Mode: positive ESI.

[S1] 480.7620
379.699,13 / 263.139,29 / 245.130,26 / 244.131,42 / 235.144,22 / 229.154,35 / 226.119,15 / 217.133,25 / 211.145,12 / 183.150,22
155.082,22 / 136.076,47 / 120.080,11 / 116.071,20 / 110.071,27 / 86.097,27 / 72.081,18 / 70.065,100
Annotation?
By mass alone: 136.076 C8H10NO+, 116.071 C5H10NO2+, 86.097 C5H12N+, 72.081 C4H10N+, 70.065 C4H8N+. Commonly read as 136.076 (tyrosine immonium), 86.097 (leucine or isoleucine immonium), 70.065 (proline immonium), though other structures fit. RT = 6.2 min

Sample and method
Instrument: impact
Run type: medium control
Medium: LB
Time: 48 h
Extract: solid-phase extraction
Data set: Burkholderia trimethoprim LB
